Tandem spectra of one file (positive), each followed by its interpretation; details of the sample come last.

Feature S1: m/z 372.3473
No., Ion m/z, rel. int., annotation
1, 57.0706, 4, C4H9+
2, 176.9324, 5, 
3, 283.2633, 100, C18H35O2+ (loss of C4H11NO)
4, 284.2683, 9, 
5, 372.3466, 23, C22H46NO3+ precursor
Assignment: [M]+ of C22H46NO3; probably 2-hexadecanoyloxyethyl-(2-hydroxyethyl)-dimethylazanium, CCCCCCCCCCCCCCCC(=O)OCC[N+](C)(C)CCO or a near isomer. (p = 0.79). RT = 411 s.
Ranked candidates for C22H46NO3 [M]+: 2-hexadecanoyloxyethyl-(2-hydroxyethyl)-dimethylazanium, CCCCCCCCCCCCCCCC(=O)OCC[N+](C)(C)CCO, p=79%; not listed, p=21%

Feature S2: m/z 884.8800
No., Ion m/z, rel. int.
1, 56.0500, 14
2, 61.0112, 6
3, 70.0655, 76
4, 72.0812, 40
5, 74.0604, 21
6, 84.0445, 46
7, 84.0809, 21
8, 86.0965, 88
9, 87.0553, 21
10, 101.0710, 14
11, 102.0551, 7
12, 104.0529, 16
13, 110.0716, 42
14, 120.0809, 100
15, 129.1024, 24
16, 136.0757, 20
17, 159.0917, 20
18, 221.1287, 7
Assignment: Small ions: 159.0917 C10H11N2+, 136.0757 C8H10NO+, 129.1024 C6H13N2O+, 120.0809 C8H10N+, 110.0716 C5H8N3+, 102.0551 C4H8NO2+, 101.0710 C4H9N2O+, 87.0553 C3H7N2O+, 86.0965 C5H12N+, 84.0809 C5H10N+, 84.0445 C4H6NO+, 74.0604 C3H8NO+, 72.0812 C4H10N+, 70.0655 C4H8N+, 56.0500 C3H6N+. Often a marker: 159.0917 (tryptophan immonium), 136.0757 (tyrosine immonium), 120.0809 (phenylalanine immonium); isomers are possible. No confident formula. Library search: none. RT = 269 s

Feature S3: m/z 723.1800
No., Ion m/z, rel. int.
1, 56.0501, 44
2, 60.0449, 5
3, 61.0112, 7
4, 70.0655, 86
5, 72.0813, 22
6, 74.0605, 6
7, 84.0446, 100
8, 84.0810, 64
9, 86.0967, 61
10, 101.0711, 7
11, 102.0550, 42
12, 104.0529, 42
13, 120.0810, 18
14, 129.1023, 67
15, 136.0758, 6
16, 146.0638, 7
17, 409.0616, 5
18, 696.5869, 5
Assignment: Small ions: 136.0758 C8H10NO+, 129.1023 C6H13N2O+, 120.0810 C8H10N+, 102.0550 C4H8NO2+, 101.0711 C4H9N2O+, 86.0967 C5H12N+, 84.0810 C5H10N+, 84.0446 C4H6NO+, 74.0605 C3H8NO+, 72.0813 C4H10N+, 70.0655 C4H8N+, 60.0449 C2H6NO+, 56.0501 C3H6N+. Often a marker: 120.0810 (phenylalanine immonium), 86.0967 (leucine or isoleucine immonium), 84.0810 (lysine or pipecolate immonium); isomers are possible. No confident formula. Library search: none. RT = 247 s

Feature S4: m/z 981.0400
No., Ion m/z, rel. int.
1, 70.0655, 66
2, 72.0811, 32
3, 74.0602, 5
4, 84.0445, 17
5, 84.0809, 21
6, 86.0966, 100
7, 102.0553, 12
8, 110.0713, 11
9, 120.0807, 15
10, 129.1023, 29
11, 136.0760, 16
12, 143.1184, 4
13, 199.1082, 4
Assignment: Small ions: 136.0760 C8H10NO+, 129.1023 C6H13N2O+, 120.0807 C8H10N+, 110.0713 C5H8N3+, 102.0553 C4H8NO2+, 86.0966 C5H12N+, 84.0809 C5H10N+, 84.0445 C4H6NO+, 72.0811 C4H10N+, 70.0655 C4H8N+. Often a marker: 136.0760 (tyrosine immonium), 86.0966 (leucine or isoleucine immonium), 84.0809 (lysine or pipecolate immonium); isomers are possible. No confident formula. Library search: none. RT = 260 s

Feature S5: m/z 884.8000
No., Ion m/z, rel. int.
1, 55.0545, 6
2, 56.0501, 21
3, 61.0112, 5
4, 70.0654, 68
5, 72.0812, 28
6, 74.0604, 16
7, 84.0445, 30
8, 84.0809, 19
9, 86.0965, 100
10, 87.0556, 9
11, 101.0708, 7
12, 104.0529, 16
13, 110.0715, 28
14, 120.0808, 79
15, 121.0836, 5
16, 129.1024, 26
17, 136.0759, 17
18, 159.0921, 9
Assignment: Small ions: 159.0921 C10H11N2+, 136.0759 C8H10NO+, 129.1024 C6H13N2O+, 120.0808 C8H10N+, 110.0715 C5H8N3+, 101.0708 C4H9N2O+, 87.0556 C3H7N2O+, 86.0965 C5H12N+, 84.0809 C5H10N+, 84.0445 C4H6NO+, 74.0604 C3H8NO+, 72.0812 C4H10N+, 70.0654 C4H8N+, 56.0501 C3H6N+, 55.0545 C4H7+. Often a marker: 136.0759 (tyrosine immonium), 120.0808 (phenylalanine immonium), 110.0715 (histidine immonium); isomers are possible. No confident formula. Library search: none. RT = 271 s

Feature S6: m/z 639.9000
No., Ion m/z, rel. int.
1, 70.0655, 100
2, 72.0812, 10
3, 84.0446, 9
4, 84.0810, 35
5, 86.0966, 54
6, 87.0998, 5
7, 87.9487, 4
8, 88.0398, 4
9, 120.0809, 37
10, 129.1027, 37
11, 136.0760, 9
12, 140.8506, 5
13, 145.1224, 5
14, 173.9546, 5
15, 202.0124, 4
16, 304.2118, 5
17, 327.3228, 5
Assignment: Small ions: 136.0760 C8H10NO+, 129.1027 C6H13N2O+, 120.0809 C8H10N+, 86.0966 C5H12N+, 84.0810 C5H10N+, 84.0446 C4H6NO+, 72.0812 C4H10N+, 70.0655 C4H8N+. Often a marker: 120.0809 (phenylalanine immonium), 86.0966 (leucine or isoleucine immonium), 84.0810 (lysine or pipecolate immonium); isomers are possible. No confident formula. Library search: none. RT = 230 s

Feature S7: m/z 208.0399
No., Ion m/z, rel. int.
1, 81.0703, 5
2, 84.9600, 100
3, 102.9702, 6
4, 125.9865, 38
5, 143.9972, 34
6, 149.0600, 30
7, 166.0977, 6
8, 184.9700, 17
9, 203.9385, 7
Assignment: Reads as inorganic or metal-containing ion. (p = 0.80). RT = 257 s

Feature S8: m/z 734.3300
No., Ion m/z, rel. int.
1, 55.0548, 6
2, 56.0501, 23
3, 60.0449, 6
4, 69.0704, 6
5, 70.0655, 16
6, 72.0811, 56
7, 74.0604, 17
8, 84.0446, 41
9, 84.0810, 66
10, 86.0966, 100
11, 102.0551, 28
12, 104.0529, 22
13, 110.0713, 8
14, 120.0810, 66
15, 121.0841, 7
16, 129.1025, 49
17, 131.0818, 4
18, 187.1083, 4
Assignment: Small ions: 129.1025 C6H13N2O+, 120.0810 C8H10N+, 110.0713 C5H8N3+, 102.0551 C4H8NO2+, 86.0966 C5H12N+, 84.0810 C5H10N+, 84.0446 C4H6NO+, 74.0604 C3H8NO+, 72.0811 C4H10N+, 70.0655 C4H8N+, 69.0704 C5H9+, 60.0449 C2H6NO+, 56.0501 C3H6N+, 55.0548 C4H7+. Often a marker: 120.0810 (phenylalanine immonium), 86.0966 (leucine or isoleucine immonium), 84.0810 (lysine or pipecolate immonium); isomers are possible. Tentative formulas, best first: C27H52N5O18+ (91% of fragment height). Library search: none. RT = 251 s

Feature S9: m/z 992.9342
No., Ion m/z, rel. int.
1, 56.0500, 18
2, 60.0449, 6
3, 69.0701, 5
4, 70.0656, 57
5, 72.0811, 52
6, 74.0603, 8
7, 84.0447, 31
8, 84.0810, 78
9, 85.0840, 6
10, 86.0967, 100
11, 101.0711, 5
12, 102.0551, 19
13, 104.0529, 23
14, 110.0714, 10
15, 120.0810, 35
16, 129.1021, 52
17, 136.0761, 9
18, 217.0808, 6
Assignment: Small ions: 136.0761 C8H10NO+, 129.1021 C6H13N2O+, 120.0810 C8H10N+, 110.0714 C5H8N3+, 102.0551 C4H8NO2+, 101.0711 C4H9N2O+, 86.0967 C5H12N+, 84.0810 C5H10N+, 84.0447 C4H6NO+, 74.0603 C3H8NO+, 72.0811 C4H10N+, 70.0656 C4H8N+, 69.0701 C5H9+, 60.0449 C2H6NO+, 56.0500 C3H6N+. Often a marker: 120.0810 (phenylalanine immonium), 86.0967 (leucine or isoleucine immonium), 84.0810 (lysine or pipecolate immonium); isomers are possible. No confident formula. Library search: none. RT = 251 s

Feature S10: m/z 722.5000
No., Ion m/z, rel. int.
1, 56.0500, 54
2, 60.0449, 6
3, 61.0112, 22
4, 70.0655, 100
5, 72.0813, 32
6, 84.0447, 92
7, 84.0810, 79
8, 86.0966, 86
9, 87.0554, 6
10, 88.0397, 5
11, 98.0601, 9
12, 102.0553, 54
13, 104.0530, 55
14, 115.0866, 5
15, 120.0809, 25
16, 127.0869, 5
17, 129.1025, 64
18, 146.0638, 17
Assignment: Small ions: 129.1025 C6H13N2O+, 127.0869 C6H11N2O+, 120.0809 C8H10N+, 115.0866 C5H11N2O+, 102.0553 C4H8NO2+, 98.0601 C5H8NO+, 87.0554 C3H7N2O+, 86.0966 C5H12N+, 84.0810 C5H10N+, 84.0447 C4H6NO+, 72.0813 C4H10N+, 70.0655 C4H8N+, 60.0449 C2H6NO+, 56.0500 C3H6N+. Often a marker: 120.0809 (phenylalanine immonium), 86.0966 (leucine or isoleucine immonium), 84.0810 (lysine or pipecolate immonium); isomers are possible. No confident formula. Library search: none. RT = 250 s

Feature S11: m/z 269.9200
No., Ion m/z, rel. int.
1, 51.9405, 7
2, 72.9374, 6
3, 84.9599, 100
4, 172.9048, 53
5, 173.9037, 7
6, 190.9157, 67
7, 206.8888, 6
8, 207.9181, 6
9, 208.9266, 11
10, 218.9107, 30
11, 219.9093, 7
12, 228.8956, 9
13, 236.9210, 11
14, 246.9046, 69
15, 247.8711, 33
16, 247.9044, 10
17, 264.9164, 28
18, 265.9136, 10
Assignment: Reads as inorganic or metal-containing ion. (p = 0.80). RT = 718 s

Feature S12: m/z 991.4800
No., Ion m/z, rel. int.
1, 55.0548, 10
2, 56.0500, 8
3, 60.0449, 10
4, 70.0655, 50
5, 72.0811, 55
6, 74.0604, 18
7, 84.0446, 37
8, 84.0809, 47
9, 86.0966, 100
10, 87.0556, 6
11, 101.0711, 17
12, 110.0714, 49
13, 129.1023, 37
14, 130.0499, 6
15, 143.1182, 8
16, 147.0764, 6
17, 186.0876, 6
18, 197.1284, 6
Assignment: Small ions: 147.0764 C5H11N2O3+, 143.1182 C7H15N2O+, 130.0499 C5H8NO3+, 129.1023 C6H13N2O+, 110.0714 C5H8N3+, 101.0711 C4H9N2O+, 87.0556 C3H7N2O+, 86.0966 C5H12N+, 84.0809 C5H10N+, 84.0446 C4H6NO+, 74.0604 C3H8NO+, 72.0811 C4H10N+, 70.0655 C4H8N+, 60.0449 C2H6NO+, 56.0500 C3H6N+, 55.0548 C4H7+. Often a marker: 110.0714 (histidine immonium), 86.0966 (leucine or isoleucine immonium), 84.0809 (lysine or pipecolate immonium); isomers are possible. No confident formula. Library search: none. RT = 207 s

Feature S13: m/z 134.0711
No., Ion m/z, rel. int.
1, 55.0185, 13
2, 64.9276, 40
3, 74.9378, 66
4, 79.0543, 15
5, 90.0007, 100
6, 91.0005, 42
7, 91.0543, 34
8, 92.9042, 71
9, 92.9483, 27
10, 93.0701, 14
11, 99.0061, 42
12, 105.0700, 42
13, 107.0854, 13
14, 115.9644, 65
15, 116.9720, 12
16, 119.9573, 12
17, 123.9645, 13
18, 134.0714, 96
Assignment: Best ion formula, uncertain: C7H8N3+. This spectrum alone may not be enough to confirm it. Much of the strong signal is not assigned to this ion. RT = 439 s

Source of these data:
Source: Mus musculus
Mass spectrometer: Q Exactive
Preparation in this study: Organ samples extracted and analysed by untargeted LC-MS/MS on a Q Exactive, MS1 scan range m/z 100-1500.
This injection: sex: female; material: brain
Project: ABX 3D Mouse Plates 22-28
Keywords: 3DMouse
Repository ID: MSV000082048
